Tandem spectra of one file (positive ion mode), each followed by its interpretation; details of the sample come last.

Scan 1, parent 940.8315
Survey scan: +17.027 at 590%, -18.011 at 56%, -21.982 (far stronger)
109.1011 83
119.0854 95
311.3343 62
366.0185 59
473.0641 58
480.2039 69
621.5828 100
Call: Best ion formula, uncertain: C60H110NO6+. Class: Glycerolipids. RT = 21.3 min CE 30.
Peak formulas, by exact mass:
  109.1011 C8H13+
  119.0854 C9H11+
  621.5828 C43H75NO+•

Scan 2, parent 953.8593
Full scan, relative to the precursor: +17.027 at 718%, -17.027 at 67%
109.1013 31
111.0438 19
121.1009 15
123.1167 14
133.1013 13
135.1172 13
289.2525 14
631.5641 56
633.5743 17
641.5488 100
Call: By mass alone: 133.1013 C10H13+, 123.1167 C9H15+, 121.1009 C9H13+, 111.0438 C6H7O2+, 109.1013 C8H13+. RT = 21.3 min CE 30.

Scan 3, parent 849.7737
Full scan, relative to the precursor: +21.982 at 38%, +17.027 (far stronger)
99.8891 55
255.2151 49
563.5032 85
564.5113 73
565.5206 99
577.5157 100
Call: Composition C53H102NO6+; not identified further. The selected precursor is its M+1 isotope peak. RT = 21.3 min CE 30.

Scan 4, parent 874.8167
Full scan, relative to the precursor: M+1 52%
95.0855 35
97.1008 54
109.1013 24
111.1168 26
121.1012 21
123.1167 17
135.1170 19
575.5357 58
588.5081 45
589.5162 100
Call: By mass alone: 135.1170 C10H15+, 123.1167 C9H15+, 121.1012 C9H13+, 111.1168 C8H15+, 109.1013 C8H13+, 97.1008 C7H13+, 95.0855 C7H11+. RT = 21.4 min CE 30.

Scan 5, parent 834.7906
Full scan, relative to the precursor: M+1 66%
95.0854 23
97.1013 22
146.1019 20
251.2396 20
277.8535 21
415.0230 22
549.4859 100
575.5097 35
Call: Ion C53H104NO5+, likely [M+NH4]+ of C53H100O5; structure open. Class: Glycerolipids. RT = 21.3 min CE 30.
Peak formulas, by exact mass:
  95.0854 C7H11+
  97.1013 C7H13+
  549.4859 C35H65O4+

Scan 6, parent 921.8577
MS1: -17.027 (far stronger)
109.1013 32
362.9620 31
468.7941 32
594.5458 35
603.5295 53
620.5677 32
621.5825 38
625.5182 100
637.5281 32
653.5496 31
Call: Composition C57H113N2O6+; not identified further. This ion alone may not settle the call. RT = 21.3 min CE 30.

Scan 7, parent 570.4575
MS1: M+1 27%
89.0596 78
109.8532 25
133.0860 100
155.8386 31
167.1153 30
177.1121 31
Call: Ion C29H64NO9+, likely [M+NH4]+ of C29H60O9; structure open. Class: Organooxygen compounds. RT = 21.3 min CE 30.
Chance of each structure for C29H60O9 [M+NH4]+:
  0.30 CCCCCCCCCCCCCOCCOCCOCCOCCOCCOCCOCCOCCO
  0.05 CC(C)CCCCCCCCCCOCCOCCOCCOCCOCCOCCOCCOCCO
  0.04 CCCCCCCCCCCCOCC(C)OCCOCCOCCOCCOCCOCCOCCO
  0.61 other
Peak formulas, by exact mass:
  89.0596 C4H9O2+
  133.0860 C6H13O3+
  177.1121 C8H17O4+

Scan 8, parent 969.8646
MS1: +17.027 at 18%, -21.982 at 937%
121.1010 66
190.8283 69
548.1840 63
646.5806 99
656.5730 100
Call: Best ion formula, uncertain: C62H114NO6+. The selected precursor is its M+1 isotope peak. RT = 21.3 min CE 30.

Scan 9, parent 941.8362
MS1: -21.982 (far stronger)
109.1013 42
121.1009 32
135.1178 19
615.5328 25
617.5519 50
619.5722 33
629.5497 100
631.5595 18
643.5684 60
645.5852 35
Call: Best ion formula, uncertain: C60H110NO6+. The selected precursor is its M+1 isotope peak. RT = 21.3 min CE 30.

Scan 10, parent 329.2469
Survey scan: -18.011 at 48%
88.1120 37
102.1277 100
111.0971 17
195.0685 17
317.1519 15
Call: By mass alone: 102.1277 C6H16N+, 88.1120 C5H14N+. RT = 21.4 min CE 30.

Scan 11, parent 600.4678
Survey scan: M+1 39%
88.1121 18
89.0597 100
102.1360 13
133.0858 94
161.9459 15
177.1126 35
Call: Likely Polidocanol, CCCCCCCCCCCCOCCOCCOCCOCCOCCOCCOCCOCCOCCO or a close isomer (C30H62O10, [M+NH4]+). Class: Organooxygen compounds. RT = 21.3 min CE 30.
Chance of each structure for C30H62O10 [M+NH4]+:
  0.86 Polidocanol, CCCCCCCCCCCCOCCOCCOCCOCCOCCOCCOCCOCCOCCO
  0.14 other
Peak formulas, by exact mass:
  89.0597 C4H9O2+
  133.0858 C6H13O3+
  177.1126 C8H17O4+

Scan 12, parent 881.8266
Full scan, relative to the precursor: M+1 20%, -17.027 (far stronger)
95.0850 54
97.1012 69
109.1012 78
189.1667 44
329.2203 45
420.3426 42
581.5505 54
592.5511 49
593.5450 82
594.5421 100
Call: Composition C54H109N2O6+; not identified further. This ion alone may not settle the call. RT = 21.3 min CE 30.
Peak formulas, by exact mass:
  95.0850 C7H11+
  97.1012 C7H13+
  109.1012 C8H13+
  581.5505 C37H73O4+

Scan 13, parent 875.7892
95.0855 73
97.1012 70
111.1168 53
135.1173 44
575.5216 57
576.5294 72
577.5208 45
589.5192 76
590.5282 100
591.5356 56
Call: Composition C55H104NO6+; not identified further. Class: Glycerolipids. The selected precursor is its M+1 isotope peak. The spectrum may be mixed. RT = 21.4 min CE 30.

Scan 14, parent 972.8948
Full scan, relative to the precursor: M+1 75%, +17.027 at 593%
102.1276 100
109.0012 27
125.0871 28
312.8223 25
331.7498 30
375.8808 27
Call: Best ion formula, uncertain: C62H118NO6+. Class: Glycerolipids. RT = 21.3 min CE 30.

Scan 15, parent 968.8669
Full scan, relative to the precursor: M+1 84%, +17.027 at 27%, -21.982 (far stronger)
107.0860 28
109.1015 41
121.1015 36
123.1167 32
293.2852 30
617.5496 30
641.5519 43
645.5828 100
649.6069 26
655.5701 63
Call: Best ion formula, uncertain: C62H114NO6+. RT = 21.3 min CE 30.

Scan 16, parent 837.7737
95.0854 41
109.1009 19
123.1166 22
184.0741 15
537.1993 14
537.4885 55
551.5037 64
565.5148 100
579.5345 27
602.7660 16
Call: Best ion formula, uncertain: C52H102NO6+. The selected precursor is its M+1 isotope peak. RT = 21.3 min CE 30.

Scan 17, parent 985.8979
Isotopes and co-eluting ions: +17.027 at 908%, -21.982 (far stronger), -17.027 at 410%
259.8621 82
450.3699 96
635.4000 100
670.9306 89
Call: Best ion formula, uncertain: C63H118NO6+. The selected precursor is its M+1 isotope peak. RT = 21.3 min CE 30.

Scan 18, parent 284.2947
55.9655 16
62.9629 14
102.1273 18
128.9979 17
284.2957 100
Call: Composition C18H38NO+; not identified further. RT = 21.3 min CE 30.

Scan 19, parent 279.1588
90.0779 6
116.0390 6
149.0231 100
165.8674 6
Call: Ion C16H23O4+, likely [M+H]+ of C16H22O4; structure open. Class: Benzene and substituted derivatives. RT = 21.3 min CE 30.
Chance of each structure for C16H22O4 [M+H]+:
  0.30 Dibutyl phthalate, CCCCOC(=O)c1ccccc1C(=O)OCCCC
  0.05 Octyl hydrogen phthalate, CCCCCCCCOC(=O)c1ccccc1C(=O)O
  0.05 Diisobutyl phthalate, CC(C)COC(=O)c1ccccc1C(=O)OCC(C)C
  0.60 other
Peak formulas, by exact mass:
  149.0231 C8H5O3+

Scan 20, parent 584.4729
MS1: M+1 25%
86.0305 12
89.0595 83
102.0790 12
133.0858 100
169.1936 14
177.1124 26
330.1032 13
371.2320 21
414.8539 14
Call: [M+NH4]+ of C30H62O9; a weak lead is CCCCCCCCCCCCCCOCCOCCOCCOCCOCCOCCOCCOCCO or something close to it. Class: Organooxygen compounds. RT = 21.3 min CE 30.
Chance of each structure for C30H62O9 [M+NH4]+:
  0.59 CCCCCCCCCCCCCCOCCOCCOCCOCCOCCOCCOCCOCCO
  0.41 other
Peak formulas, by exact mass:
  89.0595 C4H9O2+
  133.0858 C6H13O3+
  177.1124 C8H17O4+

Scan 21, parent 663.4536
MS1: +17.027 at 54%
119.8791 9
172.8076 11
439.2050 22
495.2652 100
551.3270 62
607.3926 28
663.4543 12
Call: Likely Tris(2,4-di-tert-butylphenyl)phosphate, CC(C)(C)c1ccc(OP(=O)(Oc2ccc(C(C)(C)C)cc2C(C)(C)C)Oc2ccc(C(C)(C)C)cc2C(C)(C)C)c(C(C)(C)C)c1 (C42H63O4P, [M+H]+). Class: Organic phosphoric acids and derivatives. RT = 21.3 min CE 30.
Chance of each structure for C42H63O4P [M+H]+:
  0.80 Tris(2,4-di-tert-butylphenyl)phosphate, CC(C)(C)c1ccc(OP(=O)(Oc2ccc(C(C)(C)C)cc2C(C)(C)C)Oc2ccc(C(C)(C)C)cc2C(C)(C)C)c(C(C)(C)C)c1
  0.04 tris(3,5-ditert-butylphenyl) phosphate, CC(C)(C)c1cc(OP(=O)(Oc2cc(C(C)(C)C)cc(C(C)(C)C)c2)Oc2cc(C(C)(C)C)cc(C(C)(C)C)c2)cc(C(C)(C)C)c1
  0.16 other
Peak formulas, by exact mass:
  495.2652 C30H40O4P+
  551.3270 C34H48O4P+
  663.4543 C42H64O4P+ (precursor)

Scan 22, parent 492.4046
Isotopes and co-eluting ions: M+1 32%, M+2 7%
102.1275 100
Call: Best ion formula, uncertain: C30H54NO4+. RT = 21.3 min CE 30.
Peak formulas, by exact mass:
  102.1275 C6H16N+

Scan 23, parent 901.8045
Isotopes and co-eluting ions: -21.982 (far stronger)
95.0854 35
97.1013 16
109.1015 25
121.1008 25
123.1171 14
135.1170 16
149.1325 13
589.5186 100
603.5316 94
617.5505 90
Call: Best ion formula, uncertain: C57H106NO6+. RT = 21.3 min CE 30.

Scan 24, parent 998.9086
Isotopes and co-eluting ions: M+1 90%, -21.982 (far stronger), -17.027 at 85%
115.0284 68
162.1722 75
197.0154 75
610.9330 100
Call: Best ion formula, uncertain: C64H120NO6+. This scan alone may not settle the call. Some main peaks are unassigned, so the spectrum may be mixed. RT = 21.4 min CE 30.

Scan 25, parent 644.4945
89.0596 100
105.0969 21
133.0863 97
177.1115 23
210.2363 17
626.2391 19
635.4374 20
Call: [M+NH4]+ of C32H66O11; a weak lead is CCCCCCCCCCCCOCCOCCOCCOCCOCCOCCOCCOCCOCCOCCO or something close to it. Class: Organooxygen compounds. RT = 21.3 min CE 30.
Chance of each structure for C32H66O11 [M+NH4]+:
  0.56 CCCCCCCCCCCCOCCOCCOCCOCCOCCOCCOCCOCCOCCOCCO
  0.04 CCCCCCCCCCCCC(O)COCCOCCOCCOCCOCCOCCOCCOCCOCCO
  0.40 other
Peak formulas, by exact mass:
  89.0596 C4H9O2+
  133.0863 C6H13O3+
  177.1115 C8H17O4+

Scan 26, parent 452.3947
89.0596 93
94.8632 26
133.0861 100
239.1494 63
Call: [M+NH4]+ of C24H50O6; a weak lead is CCCCCCCCCCCCCCOCCOCCOCCOCCOCCO or something close to it. Class: Organooxygen compounds. RT = 21.4 min CE 30.
Chance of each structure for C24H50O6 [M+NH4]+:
  0.55 CCCCCCCCCCCCCCOCCOCCOCCOCCOCCO
  0.45 other
Peak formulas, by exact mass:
  239.1494 C10H23O6+

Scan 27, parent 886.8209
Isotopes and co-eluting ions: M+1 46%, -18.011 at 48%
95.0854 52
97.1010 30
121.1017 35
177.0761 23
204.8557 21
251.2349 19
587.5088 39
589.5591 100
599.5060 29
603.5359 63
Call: Best ion formula, uncertain: C57H108NO5+. RT = 21.3 min CE 30.

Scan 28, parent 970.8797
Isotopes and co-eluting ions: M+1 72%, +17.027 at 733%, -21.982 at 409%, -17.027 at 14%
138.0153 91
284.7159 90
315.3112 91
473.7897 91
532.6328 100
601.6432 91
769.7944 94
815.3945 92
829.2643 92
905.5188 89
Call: Best ion formula, uncertain: C62H116NO6+. Some main peaks are unassigned, so the spectrum may be mixed. RT = 21.3 min CE 30.

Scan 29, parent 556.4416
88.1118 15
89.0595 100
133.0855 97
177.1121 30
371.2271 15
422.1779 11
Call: Likely Octaethylene glycol monododecyl ether, CCCCCCCCCCCCOCCOCCOCCOCCOCCOCCOCCOCCO or a close isomer (C28H58O9, [M+NH4]+). Class: Organooxygen compounds. RT = 21.3 min CE 30.
Chance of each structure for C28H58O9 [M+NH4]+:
  0.74 Octaethylene glycol monododecyl ether, CCCCCCCCCCCCOCCOCCOCCOCCOCCOCCOCCOCCO
  0.26 other
Peak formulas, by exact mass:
  89.0595 C4H9O2+
  133.0855 C6H13O3+
  177.1121 C8H17O4+
  371.2271 C16H35O9+

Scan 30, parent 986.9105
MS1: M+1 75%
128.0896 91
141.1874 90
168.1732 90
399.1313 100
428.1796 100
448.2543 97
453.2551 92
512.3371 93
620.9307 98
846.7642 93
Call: Best ion formula, uncertain: C63H120NO6+. Some main peaks are unassigned, so the spectrum may be mixed. RT = 21.3 min CE 30.

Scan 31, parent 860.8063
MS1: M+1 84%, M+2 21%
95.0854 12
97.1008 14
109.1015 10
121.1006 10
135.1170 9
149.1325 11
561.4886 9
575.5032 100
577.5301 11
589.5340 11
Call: Ion C55H106NO5+, likely [M+NH4]+ of C55H102O5; structure open. RT = 21.4 min CE 30.
Peak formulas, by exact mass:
  95.0854 C7H11+
  97.1008 C7H13+
  109.1015 C8H13+
  121.1006 C9H13+
  135.1170 C10H15+
  149.1325 C11H17+
  575.5032 C37H67O4+

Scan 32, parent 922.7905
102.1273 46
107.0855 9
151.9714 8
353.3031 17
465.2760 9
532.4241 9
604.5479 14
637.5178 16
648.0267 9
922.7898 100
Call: By mass alone: 107.0855 C8H11+, 102.1273 C6H16N+. The spectrum may be mixed. RT = 21.3 min CE 30.

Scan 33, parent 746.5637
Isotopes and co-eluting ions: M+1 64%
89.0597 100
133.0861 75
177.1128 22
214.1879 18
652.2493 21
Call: Best ion formula, uncertain: C37H80NO13+. This scan alone may not settle the call. RT = 21.3 min CE 30.
Chance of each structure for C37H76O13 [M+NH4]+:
  0.10 CCCCCCCCCCCCCOCCOCCOCCOCCOCCOCCOCCOCCOCCOCCOCCOCCO
  0.90 other
Peak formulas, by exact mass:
  89.0597 C4H9O2+
  133.0861 C6H13O3+
  177.1128 C8H17O4+

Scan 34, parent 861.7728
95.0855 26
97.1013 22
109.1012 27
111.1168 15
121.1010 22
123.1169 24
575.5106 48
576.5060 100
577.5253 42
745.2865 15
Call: Composition C54H102NO6+; not identified further. Class: Glycerolipids. The selected precursor is its M+1 isotope peak. The spectrum may be mixed. RT = 21.3 min CE 30.

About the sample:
Organism or sample type: Caenorhabditis elegans
Mass spectrometer: Thermo Orbitrap ID-X Tribrid
Genotype: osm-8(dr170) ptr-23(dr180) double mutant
Time: day 1 adult
Medium: NGM plates with OP50, 51 mM NaCl
Material: whole worms (day 1 adults)
Method: positive mode lipidomics, C18
Run details: sample source: C.Elegans tissue
Dataset: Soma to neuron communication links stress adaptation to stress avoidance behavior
